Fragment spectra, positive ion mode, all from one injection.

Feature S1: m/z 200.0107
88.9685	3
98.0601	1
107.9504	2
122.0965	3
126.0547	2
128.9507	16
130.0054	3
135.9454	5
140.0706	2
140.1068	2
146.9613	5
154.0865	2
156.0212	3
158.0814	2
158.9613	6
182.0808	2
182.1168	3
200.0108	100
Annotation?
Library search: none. No confident formula. Precursor loses CO2 to 156.0212. Observed at 1.2 min.

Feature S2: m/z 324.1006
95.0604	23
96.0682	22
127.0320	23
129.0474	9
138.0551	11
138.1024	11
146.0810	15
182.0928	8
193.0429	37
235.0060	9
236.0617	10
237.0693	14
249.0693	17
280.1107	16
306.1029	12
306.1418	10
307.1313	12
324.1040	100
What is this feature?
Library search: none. Candidate ion formulas, none certain: C14H18N3O4S+ (score 0.39, explains 78%). Precursor loses CO2 to 280.1107, C2H5NO2 to 249.0693. Low-mass fragments fit 146.0810 C6H12NO3+, 138.1024 C7H12N3+, 138.0551 C7H8NO2+, 95.0604 C5H7N2+. Observed at 1.2 min.

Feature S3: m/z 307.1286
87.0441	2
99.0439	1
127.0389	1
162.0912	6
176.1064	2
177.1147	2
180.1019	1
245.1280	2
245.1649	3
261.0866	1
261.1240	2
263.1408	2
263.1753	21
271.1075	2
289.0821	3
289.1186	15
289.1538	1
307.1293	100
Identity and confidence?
Best ion formula, uncertain: C15H19N2O5+. Observed at 1.2 min.

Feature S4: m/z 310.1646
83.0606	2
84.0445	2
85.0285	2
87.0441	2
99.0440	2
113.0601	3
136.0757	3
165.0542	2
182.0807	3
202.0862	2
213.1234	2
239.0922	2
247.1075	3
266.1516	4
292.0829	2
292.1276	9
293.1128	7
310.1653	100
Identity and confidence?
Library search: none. No confident formula. Low-mass fragments fit 136.0757 C8H10NO+, 113.0601 C6H9O2+, 99.0440 C5H7O2+, 87.0441 C4H7O2+, 85.0285 C4H5O2+, 84.0445 C4H6NO+, 83.0606 C4H7N2+. Often a marker: 136.0757 (tyrosine immonium), 84.0445 (glutamate or glutamine fragment); isomers are possible. Observed at 1.3 min.

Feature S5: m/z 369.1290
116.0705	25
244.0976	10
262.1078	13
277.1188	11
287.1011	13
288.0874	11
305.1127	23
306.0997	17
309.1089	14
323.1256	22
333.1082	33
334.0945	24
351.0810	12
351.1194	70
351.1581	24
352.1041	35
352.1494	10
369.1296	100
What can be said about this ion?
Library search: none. No confident formula. Precursor loses H2O to 351.1194, 2 H2O to 333.1082, C2H4O2 to 309.1089, CH2O2 + H2O to 305.1127. Low-mass fragments fit 116.0705 C5H10NO2+. Observed at 1.3 min.

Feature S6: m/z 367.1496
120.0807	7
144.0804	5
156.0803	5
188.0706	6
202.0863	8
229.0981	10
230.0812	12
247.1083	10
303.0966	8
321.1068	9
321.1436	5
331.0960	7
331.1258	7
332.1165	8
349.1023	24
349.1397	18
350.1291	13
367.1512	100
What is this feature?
Ion C17H23N2O7+, likely [M+H]+ of C17H22N2O7; structure open. Confidence 0.93. Observed at 1.4 min.
Peaks:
- 120.0807 C8H10N+
- 144.0804 C10H10N+
- 156.0803 C11H10N+
- 188.0706 C11H10NO2+
- 202.0863 C12H12NO2+
- 230.0812 C13H12NO3+
- 247.1083 C13H15N2O3+
- 303.0966 C15H15N2O5+
- 321.1436 C16H21N2O5+
- 349.1397 C17H21N2O6+
- 367.1512 C17H23N2O7+ (precursor)

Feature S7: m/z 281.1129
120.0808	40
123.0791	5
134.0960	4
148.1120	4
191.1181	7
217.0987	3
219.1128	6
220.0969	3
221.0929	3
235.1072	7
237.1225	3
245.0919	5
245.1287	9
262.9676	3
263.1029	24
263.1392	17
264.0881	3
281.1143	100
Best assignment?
Ion C13H17N2O5+, likely [M+H]+ of C13H16N2O5; structure open. Confidence 0.86. Observed at 1.5 min.
Peaks:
- 120.0808 C8H10N+
- 134.0960 C9H12N+
- 148.1120 C10H14N+
- 191.1181 C11H15N2O+
- 219.1128 C12H15N2O2+
- 220.0969 C12H14NO3+
- 221.0929 C11H13N2O3+
- 235.1072 C12H15N2O3+
- 237.1225 C12H17N2O3+
- 245.0919 C13H13N2O3+
- 263.1029 C13H15N2O4+
- 281.1143 C13H17N2O5+ (precursor)

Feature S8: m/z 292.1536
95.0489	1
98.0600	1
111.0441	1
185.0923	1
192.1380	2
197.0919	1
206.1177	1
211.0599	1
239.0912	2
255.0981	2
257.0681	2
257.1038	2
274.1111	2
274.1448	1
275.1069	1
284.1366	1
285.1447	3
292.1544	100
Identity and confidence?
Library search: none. No confident formula. Low-mass fragments fit 111.0441 C6H7O2+, 98.0600 C5H8NO+, 95.0489 C6H7O+. Observed at 1.5 min.

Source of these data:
Source given for the study: environmental samples
MS platform: Q Exactive
Preparation in this study: Seawater (200 L) filtered, acidified, solid phase extracted (PPL), eluted; analysed by LC-MS/MS in positive mode, data-dependent acquisition, Q Exactive.
Sample metadata: material: surface seawater dissolved organic matter; setting: pier surface seawater; extract: solid phase extraction (PPL)
Project: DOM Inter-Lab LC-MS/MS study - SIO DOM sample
